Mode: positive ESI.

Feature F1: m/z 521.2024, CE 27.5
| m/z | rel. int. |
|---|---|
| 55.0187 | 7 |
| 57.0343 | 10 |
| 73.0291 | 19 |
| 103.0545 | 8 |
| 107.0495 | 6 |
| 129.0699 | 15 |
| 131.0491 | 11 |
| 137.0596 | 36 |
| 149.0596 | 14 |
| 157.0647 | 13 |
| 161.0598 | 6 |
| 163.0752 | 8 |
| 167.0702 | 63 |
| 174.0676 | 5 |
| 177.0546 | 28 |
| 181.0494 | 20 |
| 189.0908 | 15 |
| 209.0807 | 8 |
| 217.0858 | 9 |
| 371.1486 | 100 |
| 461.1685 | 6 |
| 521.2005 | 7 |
C26H33O11+; most likely C26H32O11 as [M+H]+. No structure assigned.
Assigned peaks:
  55.0187 C3H3O+
  57.0343 C3H5O+
  73.0291 C3H5O2+
  103.0545 C8H7+
  107.0495 C7H7O+
  129.0699 C10H9+
  131.0491 C9H7O+
  137.0596 C8H9O2+
  149.0596 C9H9O2+
  157.0647 C11H9O+
  161.0598 C10H9O2+
  163.0752 C10H11O2+
  167.0702 C9H11O3+
  177.0546 C10H9O3+
  181.0494 C9H9O4+
  189.0908 C12H13O2+
  209.0807 C11H13O4+
  217.0858 C13H13O3+
  371.1486 C21H23O6+
  521.2005 C26H33O11+ precursor

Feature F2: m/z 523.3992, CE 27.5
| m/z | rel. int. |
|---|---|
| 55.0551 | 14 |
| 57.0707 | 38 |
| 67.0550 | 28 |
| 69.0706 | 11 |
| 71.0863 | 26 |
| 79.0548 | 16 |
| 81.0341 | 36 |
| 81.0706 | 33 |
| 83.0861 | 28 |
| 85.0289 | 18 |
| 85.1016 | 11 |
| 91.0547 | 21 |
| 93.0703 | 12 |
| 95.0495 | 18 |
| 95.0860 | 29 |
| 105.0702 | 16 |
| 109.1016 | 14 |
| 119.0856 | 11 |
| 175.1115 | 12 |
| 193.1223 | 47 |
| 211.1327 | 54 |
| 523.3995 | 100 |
Best ion formula, uncertain: C31H55O6+.
Assigned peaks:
  55.0551 C4H7+
  57.0707 C4H9+
  67.0550 C5H7+
  69.0706 C5H9+
  71.0863 C5H11+
  79.0548 C6H7+
  81.0341 C5H5O+
  81.0706 C6H9+
  83.0861 C6H11+
  85.0289 C4H5O2+
  85.1016 C6H13+
  91.0547 C7H7+
  93.0703 C7H9+
  95.0495 C6H7O+
  95.0860 C7H11+
  105.0702 C8H9+
  109.1016 C8H13+
  119.0856 C9H11+
  175.1115 C12H15O+
  193.1223 C12H17O2+
  211.1327 C12H19O3+
  523.3995 C31H55O6+ precursor

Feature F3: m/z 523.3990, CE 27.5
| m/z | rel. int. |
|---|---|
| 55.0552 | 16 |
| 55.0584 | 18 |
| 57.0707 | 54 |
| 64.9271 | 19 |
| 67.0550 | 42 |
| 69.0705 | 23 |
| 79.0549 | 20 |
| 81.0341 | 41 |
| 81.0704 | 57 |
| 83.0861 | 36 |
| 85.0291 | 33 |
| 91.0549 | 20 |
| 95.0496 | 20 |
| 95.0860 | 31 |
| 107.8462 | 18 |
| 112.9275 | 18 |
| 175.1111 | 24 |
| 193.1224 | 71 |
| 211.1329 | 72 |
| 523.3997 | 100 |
Best ion formula, uncertain: C31H55O6+.
Assigned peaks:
  55.0552 C4H7+
  57.0707 C4H9+
  67.0550 C5H7+
  69.0705 C5H9+
  79.0549 C6H7+
  81.0341 C5H5O+
  81.0704 C6H9+
  83.0861 C6H11+
  85.0291 C4H5O2+
  91.0549 C7H7+
  95.0496 C6H7O+
  95.0860 C7H11+
  175.1111 C12H15O+
  193.1224 C12H17O2+
  211.1329 C12H19O3+
  523.3997 C31H55O6+ precursor

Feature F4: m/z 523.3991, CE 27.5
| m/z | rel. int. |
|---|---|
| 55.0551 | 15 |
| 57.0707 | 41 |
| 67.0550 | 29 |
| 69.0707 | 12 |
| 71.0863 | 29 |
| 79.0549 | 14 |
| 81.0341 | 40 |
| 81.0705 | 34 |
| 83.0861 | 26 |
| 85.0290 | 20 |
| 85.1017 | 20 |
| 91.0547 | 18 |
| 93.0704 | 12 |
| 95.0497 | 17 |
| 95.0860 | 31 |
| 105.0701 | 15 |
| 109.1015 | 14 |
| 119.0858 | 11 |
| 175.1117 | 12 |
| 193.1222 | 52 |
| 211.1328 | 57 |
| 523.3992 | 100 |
Best ion formula, uncertain: C31H55O6+.
Assigned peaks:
  55.0551 C4H7+
  57.0707 C4H9+
  67.0550 C5H7+
  69.0707 C5H9+
  71.0863 C5H11+
  79.0549 C6H7+
  81.0341 C5H5O+
  81.0705 C6H9+
  83.0861 C6H11+
  85.0290 C4H5O2+
  85.1017 C6H13+
  91.0547 C7H7+
  93.0704 C7H9+
  95.0497 C6H7O+
  95.0860 C7H11+
  105.0701 C8H9+
  109.1015 C8H13+
  119.0858 C9H11+
  175.1117 C12H15O+
  193.1222 C12H17O2+
  211.1328 C12H19O3+
  523.3992 C31H55O6+ precursor

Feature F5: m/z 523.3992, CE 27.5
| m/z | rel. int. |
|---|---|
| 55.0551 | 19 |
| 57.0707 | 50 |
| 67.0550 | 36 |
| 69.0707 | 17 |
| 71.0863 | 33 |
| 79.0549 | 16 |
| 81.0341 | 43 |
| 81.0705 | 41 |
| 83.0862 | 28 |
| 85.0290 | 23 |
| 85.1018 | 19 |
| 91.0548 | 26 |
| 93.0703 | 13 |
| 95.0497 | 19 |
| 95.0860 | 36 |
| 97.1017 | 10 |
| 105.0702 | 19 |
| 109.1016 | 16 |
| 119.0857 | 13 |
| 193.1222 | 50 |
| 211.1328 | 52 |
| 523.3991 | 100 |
Best ion formula, uncertain: C31H55O6+.
Assigned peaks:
  55.0551 C4H7+
  57.0707 C4H9+
  67.0550 C5H7+
  69.0707 C5H9+
  71.0863 C5H11+
  79.0549 C6H7+
  81.0341 C5H5O+
  81.0705 C6H9+
  83.0862 C6H11+
  85.0290 C4H5O2+
  85.1018 C6H13+
  91.0548 C7H7+
  93.0703 C7H9+
  95.0497 C6H7O+
  95.0860 C7H11+
  97.1017 C7H13+
  105.0702 C8H9+
  109.1016 C8H13+
  119.0857 C9H11+
  193.1222 C12H17O2+
  211.1328 C12H19O3+
  523.3991 C31H55O6+ precursor

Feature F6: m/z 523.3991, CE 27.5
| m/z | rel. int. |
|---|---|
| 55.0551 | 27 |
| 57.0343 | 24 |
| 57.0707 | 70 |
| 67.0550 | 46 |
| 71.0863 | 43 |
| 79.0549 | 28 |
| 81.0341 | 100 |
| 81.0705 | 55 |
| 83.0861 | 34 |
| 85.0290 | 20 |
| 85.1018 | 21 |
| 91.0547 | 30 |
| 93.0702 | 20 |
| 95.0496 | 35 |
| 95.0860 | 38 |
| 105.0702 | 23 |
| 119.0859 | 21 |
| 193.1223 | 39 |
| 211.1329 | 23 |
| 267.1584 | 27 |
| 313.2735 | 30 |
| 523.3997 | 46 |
Best ion formula, uncertain: C31H55O6+.
Assigned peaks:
  55.0551 C4H7+
  57.0343 C3H5O+
  57.0707 C4H9+
  67.0550 C5H7+
  71.0863 C5H11+
  79.0549 C6H7+
  81.0341 C5H5O+
  81.0705 C6H9+
  83.0861 C6H11+
  85.0290 C4H5O2+
  85.1018 C6H13+
  91.0547 C7H7+
  93.0702 C7H9+
  95.0496 C6H7O+
  95.0860 C7H11+
  105.0702 C8H9+
  119.0859 C9H11+
  193.1223 C12H17O2+
  211.1329 C12H19O3+
  267.1584 C15H23O4+
  313.2735 C19H37O3+
  523.3997 C31H55O6+ precursor

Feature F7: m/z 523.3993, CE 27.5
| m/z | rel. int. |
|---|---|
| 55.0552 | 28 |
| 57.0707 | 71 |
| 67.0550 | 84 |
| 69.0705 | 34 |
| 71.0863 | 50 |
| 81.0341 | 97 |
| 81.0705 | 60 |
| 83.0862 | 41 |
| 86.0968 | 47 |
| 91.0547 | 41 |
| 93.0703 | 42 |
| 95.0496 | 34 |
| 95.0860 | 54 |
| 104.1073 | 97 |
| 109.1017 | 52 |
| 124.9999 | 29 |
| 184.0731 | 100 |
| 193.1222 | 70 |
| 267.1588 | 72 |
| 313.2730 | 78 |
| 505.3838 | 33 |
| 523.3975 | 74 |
Fragments with one fitting formula: 109.1017 C8H13+, 104.1073 C5H14NO+, 95.0860 C7H11+, 95.0496 C6H7O+, 93.0703 C7H9+, 91.0547 C7H7+, 86.0968 C5H12N+, 83.0862 C6H11+, 81.0705 C6H9+, 81.0341 C5H5O+, 69.0705 C5H9+. Formula: undetermined. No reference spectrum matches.

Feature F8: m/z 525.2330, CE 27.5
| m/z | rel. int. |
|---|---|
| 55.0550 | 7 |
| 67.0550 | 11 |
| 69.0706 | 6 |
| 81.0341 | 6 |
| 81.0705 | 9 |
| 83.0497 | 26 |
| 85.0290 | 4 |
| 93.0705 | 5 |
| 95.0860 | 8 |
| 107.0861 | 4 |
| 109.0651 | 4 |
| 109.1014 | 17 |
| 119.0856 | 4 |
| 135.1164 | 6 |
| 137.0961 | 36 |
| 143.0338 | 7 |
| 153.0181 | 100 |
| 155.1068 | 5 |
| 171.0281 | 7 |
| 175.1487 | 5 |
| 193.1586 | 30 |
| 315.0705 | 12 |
C26H37O11+; most likely C26H36O11 as [M+H]+. No structure assigned. Class: Fatty Acyls.
Structure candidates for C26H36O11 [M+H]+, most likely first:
  CC1=CC(=O)CC(C)(C)C1CCC(C)OC1OC(COC(=O)c2cc(O)c(O)c(O)c2)C(O)C(O)C1O 0.30
  other 0.70
Assigned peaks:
  55.0550 C4H7+
  67.0550 C5H7+
  69.0706 C5H9+
  81.0341 C5H5O+
  81.0705 C6H9+
  83.0497 C5H7O+
  85.0290 C4H5O2+
  93.0705 C7H9+
  95.0860 C7H11+
  107.0861 C8H11+
  109.0651 C7H9O+
  109.1014 C8H13+
  119.0856 C9H11+
  135.1164 C10H15+
  137.0961 C9H13O+
  143.0338 C6H7O4+
  153.0181 C7H5O4+
  155.1068 C9H15O2+
  171.0281 C7H7O5+
  175.1487 C13H19+
  193.1586 C13H21O+
  315.0705 C13H15O9+

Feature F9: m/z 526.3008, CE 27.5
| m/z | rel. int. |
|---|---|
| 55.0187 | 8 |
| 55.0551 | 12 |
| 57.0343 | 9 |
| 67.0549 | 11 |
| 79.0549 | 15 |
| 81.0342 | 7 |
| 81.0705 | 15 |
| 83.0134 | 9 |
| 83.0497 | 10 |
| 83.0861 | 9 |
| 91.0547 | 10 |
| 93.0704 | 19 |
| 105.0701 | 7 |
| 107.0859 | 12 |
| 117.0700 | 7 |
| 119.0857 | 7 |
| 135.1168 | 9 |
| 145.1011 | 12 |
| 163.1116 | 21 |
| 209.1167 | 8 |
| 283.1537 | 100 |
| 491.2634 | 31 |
C27H44NO9+; most likely C27H40O9 as [M+NH4]+. No structure assigned.
Assigned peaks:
  55.0187 C3H3O+
  55.0551 C4H7+
  57.0343 C3H5O+
  67.0549 C5H7+
  79.0549 C6H7+
  81.0342 C5H5O+
  81.0705 C6H9+
  83.0134 C4H3O2+
  83.0497 C5H7O+
  83.0861 C6H11+
  91.0547 C7H7+
  93.0704 C7H9+
  105.0701 C8H9+
  107.0859 C8H11+
  117.0700 C9H9+
  119.0857 C9H11+
  135.1168 C10H15+
  145.1011 C11H13+
  163.1116 C11H15O+
  209.1167 C12H17O3+
  283.1537 C15H23O5+
  491.2634 C27H39O8+ (H2O + NH3 lost)

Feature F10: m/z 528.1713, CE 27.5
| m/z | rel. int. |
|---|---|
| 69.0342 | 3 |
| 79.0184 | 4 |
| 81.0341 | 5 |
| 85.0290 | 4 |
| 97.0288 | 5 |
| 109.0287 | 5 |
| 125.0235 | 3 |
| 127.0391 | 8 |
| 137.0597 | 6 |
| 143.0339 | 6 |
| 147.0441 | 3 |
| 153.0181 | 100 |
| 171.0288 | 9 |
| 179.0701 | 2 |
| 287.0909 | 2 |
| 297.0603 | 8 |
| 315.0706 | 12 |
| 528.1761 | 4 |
[M+NH4]+ of C23H26O13; a weak lead is COc1cc(C2OC3C(OC2CO)OC(COC(=O)c2cc(O)c(O)c(O)c2)C(O)C3O)ccc1O or something close to it.
Structure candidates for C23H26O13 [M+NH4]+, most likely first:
  COc1cc(C2OC3C(OC2CO)OC(COC(=O)c2cc(O)c(O)c(O)c2)C(O)C3O)ccc1O 0.08
  COc1cc(C2OC3C(OC2COC(=O)c2cc(O)c(O)c(O)c2)OC(CO)C(O)C3O)ccc1O 0.03
  other 0.89
Assigned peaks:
  81.0341 C5H5O+
  97.0288 C5H5O2+
  109.0287 C6H5O2+
  127.0391 C6H7O3+
  137.0597 C8H9O2+
  143.0339 C6H7O4+
  153.0181 C7H5O4+
  171.0288 C7H7O5+
  297.0603 C13H13O8+
  315.0706 C13H15O9+
  528.1761 C23H30NO13+ precursor

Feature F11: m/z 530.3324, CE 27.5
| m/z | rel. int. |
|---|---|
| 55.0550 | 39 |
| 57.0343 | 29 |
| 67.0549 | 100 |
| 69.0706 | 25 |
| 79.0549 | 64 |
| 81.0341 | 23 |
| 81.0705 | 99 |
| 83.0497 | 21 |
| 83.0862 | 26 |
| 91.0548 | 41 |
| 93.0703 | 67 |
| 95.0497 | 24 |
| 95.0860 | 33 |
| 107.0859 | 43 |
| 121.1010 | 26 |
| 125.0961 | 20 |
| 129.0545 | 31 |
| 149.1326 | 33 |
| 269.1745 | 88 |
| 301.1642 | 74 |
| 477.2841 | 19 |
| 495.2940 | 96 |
C27H48NO9+; most likely C27H44O9 as [M+NH4]+. No structure assigned.
Assigned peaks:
  55.0550 C4H7+
  57.0343 C3H5O+
  67.0549 C5H7+
  69.0706 C5H9+
  79.0549 C6H7+
  81.0341 C5H5O+
  81.0705 C6H9+
  83.0497 C5H7O+
  83.0862 C6H11+
  91.0548 C7H7+
  93.0703 C7H9+
  95.0497 C6H7O+
  95.0860 C7H11+
  107.0859 C8H11+
  121.1010 C9H13+
  125.0961 C8H13O+
  129.0545 C6H9O3+
  149.1326 C11H17+
  269.1745 C15H25O4+
  301.1642 C15H25O6+
  477.2841 C27H41O7+ (2 H2O + NH3 lost)
  495.2940 C27H43O8+ (H2O + NH3 lost)

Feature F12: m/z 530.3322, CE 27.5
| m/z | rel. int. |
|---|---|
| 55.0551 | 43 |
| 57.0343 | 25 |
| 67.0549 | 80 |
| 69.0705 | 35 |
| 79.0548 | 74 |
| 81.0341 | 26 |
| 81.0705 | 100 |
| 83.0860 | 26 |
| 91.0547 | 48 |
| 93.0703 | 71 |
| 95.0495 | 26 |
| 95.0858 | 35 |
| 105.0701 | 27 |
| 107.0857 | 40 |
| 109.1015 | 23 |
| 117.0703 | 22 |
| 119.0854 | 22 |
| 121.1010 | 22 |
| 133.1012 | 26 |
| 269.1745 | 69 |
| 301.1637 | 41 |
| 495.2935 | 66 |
C27H48NO9+; most likely C27H44O9 as [M+NH4]+. No structure assigned.
Assigned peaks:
  55.0551 C4H7+
  57.0343 C3H5O+
  67.0549 C5H7+
  69.0705 C5H9+
  79.0548 C6H7+
  81.0341 C5H5O+
  81.0705 C6H9+
  83.0860 C6H11+
  91.0547 C7H7+
  93.0703 C7H9+
  95.0495 C6H7O+
  95.0858 C7H11+
  105.0701 C8H9+
  107.0857 C8H11+
  109.1015 C8H13+
  117.0703 C9H9+
  119.0854 C9H11+
  121.1010 C9H13+
  133.1012 C10H13+
  269.1745 C15H25O4+

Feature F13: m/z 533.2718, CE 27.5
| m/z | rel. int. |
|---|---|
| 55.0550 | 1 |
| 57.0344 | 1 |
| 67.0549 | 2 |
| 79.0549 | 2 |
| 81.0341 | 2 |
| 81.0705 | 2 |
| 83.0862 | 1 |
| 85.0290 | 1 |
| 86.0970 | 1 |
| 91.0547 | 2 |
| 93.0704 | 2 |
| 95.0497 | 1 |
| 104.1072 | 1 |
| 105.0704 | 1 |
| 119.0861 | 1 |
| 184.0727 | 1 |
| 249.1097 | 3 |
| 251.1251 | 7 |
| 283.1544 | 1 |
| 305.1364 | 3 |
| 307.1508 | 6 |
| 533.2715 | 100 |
Fragments with one fitting formula: 119.0861 C9H11+, 105.0704 C8H9+, 104.1072 C5H14NO+, 95.0497 C6H7O+, 93.0704 C7H9+, 91.0547 C7H7+, 86.0970 C5H12N+, 85.0290 C4H5O2+, 83.0862 C6H11+, 81.0705 C6H9+, 81.0341 C5H5O+, 79.0549 C6H7+, 67.0549 C5H7+. Formula: undetermined. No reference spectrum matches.

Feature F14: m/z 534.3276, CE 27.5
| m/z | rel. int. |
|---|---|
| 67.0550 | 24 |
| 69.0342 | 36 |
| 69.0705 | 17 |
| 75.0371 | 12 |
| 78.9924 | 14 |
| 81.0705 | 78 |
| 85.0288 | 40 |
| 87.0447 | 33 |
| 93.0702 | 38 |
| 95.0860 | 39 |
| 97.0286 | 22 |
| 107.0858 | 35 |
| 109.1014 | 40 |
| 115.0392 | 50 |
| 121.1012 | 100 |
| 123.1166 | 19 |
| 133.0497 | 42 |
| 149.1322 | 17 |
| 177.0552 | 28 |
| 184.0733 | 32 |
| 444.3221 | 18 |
Ranked ion formulas (unconfirmed): C26H48NO10+, score 0.81. The first would be C26H44O10 as [M+NH4]+. Assuming C26H48NO10+: main product ions: 177.0552 C10H9O3+, 149.1322 C11H17+, 133.0497 C5H9O4+, 123.1166 C9H15+, 121.1012 C9H13+, 115.0392 C5H7O3+, 109.1014 C8H13+, 107.0858 C8H11+, 97.0286 C5H5O2+, 95.0860 C7H11+, 93.0702 C7H9+, 87.0447 C4H7O2+, 85.0288 C4H5O2+, 81.0705 C6H9+, 69.0705 C5H9+, 69.0342 C4H5O+, 67.0550 C5H7+. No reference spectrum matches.

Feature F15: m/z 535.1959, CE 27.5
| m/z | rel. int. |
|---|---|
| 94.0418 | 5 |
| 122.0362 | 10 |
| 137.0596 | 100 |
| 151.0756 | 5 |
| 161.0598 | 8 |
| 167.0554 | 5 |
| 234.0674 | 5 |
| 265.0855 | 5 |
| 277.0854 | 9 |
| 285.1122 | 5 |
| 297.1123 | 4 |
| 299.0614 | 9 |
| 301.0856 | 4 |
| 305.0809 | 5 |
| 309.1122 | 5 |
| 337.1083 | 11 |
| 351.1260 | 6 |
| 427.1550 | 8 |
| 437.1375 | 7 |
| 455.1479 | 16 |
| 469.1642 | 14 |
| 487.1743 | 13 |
[M+H]+ of C30H30O9; a weak lead is COc1cc(C2Oc3c(OC)cc(C4Oc5c(OC)cc(C=CC=O)cc5C4CO)cc3C2CO)ccc1O or something close to it.
Structure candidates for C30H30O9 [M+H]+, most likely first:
  COc1cc(C2Oc3c(OC)cc(C4Oc5c(OC)cc(C=CC=O)cc5C4CO)cc3C2CO)ccc1O 0.43
  other 0.57
Assigned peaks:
  137.0596 C8H9O2+
  151.0756 C9H11O2+
  161.0598 C10H9O2+
  167.0554 C5H11O6+
  265.0855 C17H13O3+
  277.0854 C18H13O3+
  285.1122 C17H17O4+
  297.1123 C18H17O4+
  301.0856 C20H13O3+
  305.0809 C19H13O4+
  309.1122 C19H17O4+
  337.1083 C20H17O5+
  427.1550 C27H23O5+
  437.1375 C28H21O5+ (C2H10O4 lost)
  455.1479 C28H23O6+ (C2H8O3 lost)
  469.1642 C29H25O6+ (CH6O3 lost)
  487.1743 C29H27O7+ (CH4O2 lost)

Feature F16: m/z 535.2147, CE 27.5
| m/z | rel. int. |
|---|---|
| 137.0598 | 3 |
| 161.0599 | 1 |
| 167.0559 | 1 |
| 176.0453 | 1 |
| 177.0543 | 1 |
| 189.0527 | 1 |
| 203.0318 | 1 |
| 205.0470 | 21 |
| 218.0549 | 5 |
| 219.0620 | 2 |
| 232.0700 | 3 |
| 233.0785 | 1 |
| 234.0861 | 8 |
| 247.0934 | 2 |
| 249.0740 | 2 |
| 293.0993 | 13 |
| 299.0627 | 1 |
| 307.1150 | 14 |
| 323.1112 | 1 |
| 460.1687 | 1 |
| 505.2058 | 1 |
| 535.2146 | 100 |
Tentatively COc1cc(C(O)C(CO)Oc2c(OC)cc(CCCO)cc2OC)cc(OC)c1OC(CO)CO (C25H36O11, [M+Na]+).
Structure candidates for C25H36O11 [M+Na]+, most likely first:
  COc1cc(C(O)C(CO)Oc2c(OC)cc(CCCO)cc2OC)cc(OC)c1OC(CO)CO 0.70
  other 0.30
Assigned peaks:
  137.0598 C8H9O2+
  189.0527 C9H10NaO3+
  205.0470 C9H10NaO4+
  218.0549 C10H11NaO4+•
  232.0700 C11H13NaO4+•
  233.0785 C11H14NaO4+
  234.0861 C11H15NaO4+•
  247.0934 C12H16NaO4+
  249.0740 C11H14NaO5+
  293.0993 C13H18NaO6+
  307.1150 C14H20NaO6+
  323.1112 C14H20NaO7+
  535.2146 C25H36NaO11+ precursor

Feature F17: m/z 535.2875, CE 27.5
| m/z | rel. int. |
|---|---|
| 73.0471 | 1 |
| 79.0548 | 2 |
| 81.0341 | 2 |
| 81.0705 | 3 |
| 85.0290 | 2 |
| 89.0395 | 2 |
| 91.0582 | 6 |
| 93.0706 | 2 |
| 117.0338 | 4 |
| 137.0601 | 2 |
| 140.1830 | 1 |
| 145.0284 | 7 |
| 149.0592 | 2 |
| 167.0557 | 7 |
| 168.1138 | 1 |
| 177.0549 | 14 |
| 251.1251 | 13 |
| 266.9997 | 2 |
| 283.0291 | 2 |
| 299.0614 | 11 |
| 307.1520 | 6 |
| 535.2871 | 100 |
Fragments with one fitting formula: 137.0601 C8H9O2+, 93.0706 C7H9+, 85.0290 C4H5O2+, 81.0705 C6H9+, 81.0341 C5H5O+, 79.0548 C6H7+. Formula: undetermined. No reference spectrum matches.

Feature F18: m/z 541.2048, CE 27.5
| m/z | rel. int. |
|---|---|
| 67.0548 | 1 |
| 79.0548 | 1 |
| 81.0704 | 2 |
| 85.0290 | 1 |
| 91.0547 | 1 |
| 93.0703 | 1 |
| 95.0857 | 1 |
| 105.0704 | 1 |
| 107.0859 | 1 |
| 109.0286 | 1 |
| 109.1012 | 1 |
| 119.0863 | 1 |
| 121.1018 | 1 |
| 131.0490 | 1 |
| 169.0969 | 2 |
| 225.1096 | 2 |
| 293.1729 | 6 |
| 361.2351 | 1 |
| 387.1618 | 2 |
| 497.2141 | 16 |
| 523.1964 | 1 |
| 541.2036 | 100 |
Best ion formula, uncertain: C27H34NaO10+.
Assigned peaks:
  67.0548 C5H7+
  79.0548 C6H7+
  81.0704 C6H9+
  85.0290 C4H5O2+
  91.0547 C7H7+
  93.0703 C7H9+
  95.0857 C7H11+
  105.0704 C8H9+
  107.0859 C8H11+
  109.0286 C6H5O2+
  109.1012 C8H13+
  119.0863 C9H11+
  121.1018 C9H13+
  131.0490 C9H7O+
  225.1096 C10H18NaO4+
  293.1729 C15H26NaO4+
  387.1618 C16H28NaO9+
  497.2141 C26H34NaO8+ (CO2 lost)
  523.1964 C27H32NaO9+ (H2O lost)
  541.2036 C27H34NaO10+ precursor

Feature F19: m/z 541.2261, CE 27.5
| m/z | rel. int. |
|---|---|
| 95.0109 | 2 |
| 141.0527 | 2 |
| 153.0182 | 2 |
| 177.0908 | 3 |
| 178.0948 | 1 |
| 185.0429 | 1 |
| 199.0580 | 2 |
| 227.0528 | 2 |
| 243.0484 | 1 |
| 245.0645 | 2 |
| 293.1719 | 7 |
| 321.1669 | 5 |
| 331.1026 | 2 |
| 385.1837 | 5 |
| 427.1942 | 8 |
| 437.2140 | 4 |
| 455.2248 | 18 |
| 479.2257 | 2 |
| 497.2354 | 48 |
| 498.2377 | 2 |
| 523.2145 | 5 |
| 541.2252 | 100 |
C24H38NaO12+; most likely C24H38O12 as [M+Na]+. No structure assigned.
Assigned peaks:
  95.0109 C3H4NaO2+
  141.0527 C5H10NaO3+
  177.0908 C11H13O2+
  227.0528 C8H12NaO6+
  245.0645 C8H14NaO7+
  293.1719 C15H26NaO4+
  321.1669 C16H26NaO5+
  385.1837 C17H30NaO8+
  427.1942 C19H32NaO9+
  437.2140 C21H34NaO8+
  455.2248 C21H36NaO9+ (C3H2O3 lost)
  479.2257 C23H36NaO9+ (CH2O3 lost)
  497.2354 C23H38NaO10+ (CO2 lost)
  523.2145 C24H36NaO11+ (H2O lost)
  541.2252 C24H38NaO12+ precursor

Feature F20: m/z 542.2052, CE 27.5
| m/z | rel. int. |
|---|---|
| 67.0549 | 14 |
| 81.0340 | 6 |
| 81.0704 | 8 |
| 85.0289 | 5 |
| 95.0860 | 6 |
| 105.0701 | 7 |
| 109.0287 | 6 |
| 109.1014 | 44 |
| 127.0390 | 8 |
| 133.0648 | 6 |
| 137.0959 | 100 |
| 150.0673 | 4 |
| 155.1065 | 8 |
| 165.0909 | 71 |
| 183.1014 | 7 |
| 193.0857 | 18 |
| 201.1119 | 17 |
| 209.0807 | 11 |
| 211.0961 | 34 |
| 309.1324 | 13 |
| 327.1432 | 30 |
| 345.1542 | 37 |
Ranked ion formulas (unconfirmed): C25H36NO10S+, score 0.65. Assuming C25H36NO10S+: assigned ions: 345.1542 C16H25O8+, 327.1432 C16H23O7+, 309.1324 C16H21O6+, 211.0961 C11H15O4+, 209.0807 C11H13O4+, 201.1119 C10H17O4+, 193.0857 C11H13O3+, 183.1014 C10H15O3+, 165.0909 C10H13O2+, 155.1065 C9H15O2+, 137.0959 C9H13O+, 133.0648 C9H9O+, 127.0390 C6H7O3+, 109.1014 C8H13+, 109.0287 C6H5O2+, 105.0701 C8H9+, 95.0860 C7H11+, 85.0289 C4H5O2+, 81.0704 C6H9+, 81.0340 C5H5O+, 67.0549 C5H7+. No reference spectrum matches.

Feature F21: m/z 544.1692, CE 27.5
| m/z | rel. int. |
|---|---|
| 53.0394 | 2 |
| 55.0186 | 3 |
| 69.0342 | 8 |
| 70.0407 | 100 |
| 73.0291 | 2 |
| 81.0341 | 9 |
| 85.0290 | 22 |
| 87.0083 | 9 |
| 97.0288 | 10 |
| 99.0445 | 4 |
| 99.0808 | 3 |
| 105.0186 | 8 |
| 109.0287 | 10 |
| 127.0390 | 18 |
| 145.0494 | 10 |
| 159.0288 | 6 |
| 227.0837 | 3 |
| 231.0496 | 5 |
Fragments with one fitting formula: 127.0390 C6H7O3+, 109.0287 C6H5O2+, 105.0186 C3H5O4+, 97.0288 C5H5O2+, 87.0083 C3H3O3+, 85.0290 C4H5O2+, 81.0341 C5H5O+, 69.0342 C4H5O+. Ranked ion formulas (unconfirmed): C27H27N3NaO8+, score 0.10. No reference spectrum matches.

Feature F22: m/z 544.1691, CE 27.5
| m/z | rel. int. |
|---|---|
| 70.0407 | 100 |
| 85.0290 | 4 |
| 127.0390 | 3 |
Ranked ion formulas (unconfirmed): C27H27N3NaO8+, score 0.08. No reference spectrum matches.

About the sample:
Study organism: Stachyurus yunnanensis
MS platform: Q Exactive
Title: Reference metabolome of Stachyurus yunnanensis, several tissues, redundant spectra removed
